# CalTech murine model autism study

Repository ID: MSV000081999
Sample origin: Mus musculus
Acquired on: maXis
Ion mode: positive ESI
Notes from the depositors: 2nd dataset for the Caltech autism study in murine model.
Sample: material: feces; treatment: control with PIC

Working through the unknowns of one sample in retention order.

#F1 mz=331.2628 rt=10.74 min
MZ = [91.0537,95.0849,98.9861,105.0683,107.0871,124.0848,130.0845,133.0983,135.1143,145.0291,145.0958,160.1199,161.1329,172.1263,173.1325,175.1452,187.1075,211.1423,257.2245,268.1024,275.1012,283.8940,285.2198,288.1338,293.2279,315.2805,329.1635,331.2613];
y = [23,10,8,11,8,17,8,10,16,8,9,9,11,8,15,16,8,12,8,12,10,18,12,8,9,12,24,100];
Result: Ion formula probably C22H35O2+.

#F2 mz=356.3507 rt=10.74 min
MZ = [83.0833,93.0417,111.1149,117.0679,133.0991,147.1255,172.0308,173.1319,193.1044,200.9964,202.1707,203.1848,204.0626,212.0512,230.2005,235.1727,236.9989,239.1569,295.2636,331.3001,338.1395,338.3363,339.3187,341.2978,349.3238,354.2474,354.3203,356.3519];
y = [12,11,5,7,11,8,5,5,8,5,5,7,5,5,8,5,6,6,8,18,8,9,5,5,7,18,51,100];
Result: Ion formula probably C22H46NO2+.

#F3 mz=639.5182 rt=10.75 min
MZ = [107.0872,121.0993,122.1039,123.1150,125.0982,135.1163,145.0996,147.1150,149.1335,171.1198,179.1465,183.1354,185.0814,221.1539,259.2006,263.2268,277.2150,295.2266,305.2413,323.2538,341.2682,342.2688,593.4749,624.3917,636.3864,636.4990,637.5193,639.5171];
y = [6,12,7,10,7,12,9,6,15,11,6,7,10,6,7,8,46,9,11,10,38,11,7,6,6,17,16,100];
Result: Ion formula probably C38H71O7+.

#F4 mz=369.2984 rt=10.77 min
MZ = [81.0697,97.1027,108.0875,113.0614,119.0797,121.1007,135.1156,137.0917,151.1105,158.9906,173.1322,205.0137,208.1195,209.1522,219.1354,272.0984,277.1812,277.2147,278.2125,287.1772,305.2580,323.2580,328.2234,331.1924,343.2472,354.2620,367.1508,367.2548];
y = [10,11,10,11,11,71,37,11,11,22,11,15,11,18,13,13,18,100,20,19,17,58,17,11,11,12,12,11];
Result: Ion formula probably C22H41O4+. Some main peaks are unassigned, so the spectrum may be mixed.

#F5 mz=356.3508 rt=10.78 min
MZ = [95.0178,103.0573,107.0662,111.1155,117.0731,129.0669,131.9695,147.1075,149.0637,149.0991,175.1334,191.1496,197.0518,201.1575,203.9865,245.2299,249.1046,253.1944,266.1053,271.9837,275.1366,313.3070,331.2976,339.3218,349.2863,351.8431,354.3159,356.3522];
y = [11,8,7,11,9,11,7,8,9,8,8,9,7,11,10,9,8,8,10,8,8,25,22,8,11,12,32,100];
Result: Ion formula probably C22H46NO2+.

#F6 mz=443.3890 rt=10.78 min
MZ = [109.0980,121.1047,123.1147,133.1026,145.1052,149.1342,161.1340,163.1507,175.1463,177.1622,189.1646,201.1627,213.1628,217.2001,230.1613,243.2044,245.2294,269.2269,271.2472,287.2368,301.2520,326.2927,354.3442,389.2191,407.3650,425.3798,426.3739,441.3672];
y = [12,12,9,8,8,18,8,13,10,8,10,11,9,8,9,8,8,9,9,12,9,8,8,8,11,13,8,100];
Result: Ion formula probably C30H51O2+. A better scan would help confirm this. Some main peaks are unassigned, so the spectrum may be mixed.

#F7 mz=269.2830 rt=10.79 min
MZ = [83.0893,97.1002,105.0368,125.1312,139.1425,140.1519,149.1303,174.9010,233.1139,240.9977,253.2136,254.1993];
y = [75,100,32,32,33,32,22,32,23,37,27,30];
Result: A weak lead: FOH 18:1, C18H36O, [M+H]+. Some main peaks are unassigned, so the spectrum may be mixed.

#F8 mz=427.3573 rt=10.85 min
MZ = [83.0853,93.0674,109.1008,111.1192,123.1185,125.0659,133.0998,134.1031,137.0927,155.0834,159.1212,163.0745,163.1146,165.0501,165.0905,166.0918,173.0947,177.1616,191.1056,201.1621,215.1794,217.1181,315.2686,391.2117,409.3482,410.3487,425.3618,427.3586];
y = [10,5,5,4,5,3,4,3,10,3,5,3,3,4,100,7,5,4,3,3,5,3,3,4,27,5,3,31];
ann = ["C6H11+","","C8H13+","","","","","","","","","","","","C10H13O2+","","C12H13O+","","","","C16H23+","","","","","","","C29H47O2+ (precursor)"]
Result: Ion formula probably C29H47O2+. A better scan would help confirm this.
Structure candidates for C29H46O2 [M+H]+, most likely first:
- CC(C)=CC(=O)CC(C)C1CCC2C3CC=C4C(C)(C)C(O)CCC4(C)C3CCC12C, p=11%
- 4alpha-formyl-ergosta-7,24(241)-dien-3beta-ol, C=C(CCC(C)C1CCC2C3=CCC4C(C=O)C(O)CCC4(C)C3CCC21C)C(C)C, p=4%
- (3beta,23E)-3-Hydroxy-27-norcycloart-23-en-25-one, CC(=O)C=CCC(C)C1CCC2(C)C3CCC4C(C)(C)C(O)CCC45CC35CCC12C, p=3%
- not listed, p=82%
